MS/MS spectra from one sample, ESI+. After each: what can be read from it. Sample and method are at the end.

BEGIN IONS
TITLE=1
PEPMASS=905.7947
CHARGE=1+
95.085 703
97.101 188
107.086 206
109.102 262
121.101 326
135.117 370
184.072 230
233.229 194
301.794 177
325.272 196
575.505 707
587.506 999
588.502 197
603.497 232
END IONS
Best ion formula, uncertain: C55H105N2O7+. This ion alone may not settle the call. It comes off at 19.2 min. Energy setting: 30.

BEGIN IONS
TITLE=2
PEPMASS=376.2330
50.222 222
51.189 213
55.311 290
88.112 999 C5H14N+
101.186 222
END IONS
Best ion formula, uncertain: C18H34NO7+. This scan alone may not settle the call. It comes off at 19.2 min. Energy setting: 30.

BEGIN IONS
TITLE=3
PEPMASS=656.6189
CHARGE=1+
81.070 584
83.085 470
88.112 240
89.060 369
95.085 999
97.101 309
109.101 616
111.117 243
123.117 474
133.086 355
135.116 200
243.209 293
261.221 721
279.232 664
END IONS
Low-mass fragments fit 133.086 C6H13O3+, 123.117 C9H15+, 111.117 C8H15+, 109.101 C8H13+, 97.101 C7H13+, 95.085 C7H11+, 89.060 C4H9O2+, 88.112 C5H14N+, 83.085 C6H11+, 81.070 C6H9+. Often a marker: 133.086 (polyethylene glycol unit), 89.060 (polyethylene glycol unit); isomers are possible. Formula: undetermined. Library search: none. It comes off at 19.2 min. Energy setting: 30.

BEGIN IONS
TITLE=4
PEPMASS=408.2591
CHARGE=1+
59.999 674
88.112 730 C5H14N+
89.060 849 C4H9O2+
97.064 999 C6H9O+
195.123 779 C8H19O5+
198.124 527
228.877 627
243.094 612
322.792 580
END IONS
Best ion formula, uncertain: C19H38NO8+. This scan alone may not settle the call. It comes off at 19.2 min. Energy setting: 30.

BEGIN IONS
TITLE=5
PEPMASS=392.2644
57.070 121 C4H9+
58.073 40
71.086 122 C5H11+
88.112 123 C5H14N+
113.132 24
149.023 999 C8H5O3+
150.026 392
167.034 155 C8H7O4+
168.038 61
END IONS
Best ion formula, uncertain: C19H38NO7+. This ion alone may not settle the call. The spectrum may be mixed. It comes off at 19.2 min. Energy setting: 30.

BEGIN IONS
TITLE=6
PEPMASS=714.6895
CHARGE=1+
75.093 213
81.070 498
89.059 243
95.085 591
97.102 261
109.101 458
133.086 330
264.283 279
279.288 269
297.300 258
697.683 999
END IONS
Low-mass fragments fit 133.086 C6H13O3+, 109.101 C8H13+, 95.085 C7H11+, 89.059 C4H9O2+, 81.070 C6H9+. Often a marker: 133.086 (polyethylene glycol unit), 89.059 (polyethylene glycol unit); isomers are possible. Formula: undetermined. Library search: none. It comes off at 19.2 min. Energy setting: 30.

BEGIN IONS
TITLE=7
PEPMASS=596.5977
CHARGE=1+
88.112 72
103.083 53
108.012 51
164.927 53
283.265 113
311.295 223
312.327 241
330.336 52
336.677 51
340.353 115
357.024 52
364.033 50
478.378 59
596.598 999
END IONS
Best ion formula, uncertain: C38H78NO3+. This scan alone may not settle the call. It comes off at 19.2 min. Energy setting: 30.

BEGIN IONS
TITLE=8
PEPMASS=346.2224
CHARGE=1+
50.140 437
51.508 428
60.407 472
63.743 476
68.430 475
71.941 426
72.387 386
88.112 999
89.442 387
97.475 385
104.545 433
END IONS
Best ion formula, uncertain: C17H32NO6+. This scan alone may not settle the call. Much of the strong signal is not assigned to this ion. It comes off at 19.2 min. Energy setting: 30.

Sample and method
Organism or sample type: Caenorhabditis elegans
Mass spectrometer: Thermo Orbitrap ID-X Tribrid
Method: positive mode lipidomics, C18
Medium: NGM plates with OP50, 51 mM NaCl
Genotype: wild type
Material: whole worms (day 1 adults)
Time: day 1 adult
Run details: sample source: C.Elegans tissue
Study: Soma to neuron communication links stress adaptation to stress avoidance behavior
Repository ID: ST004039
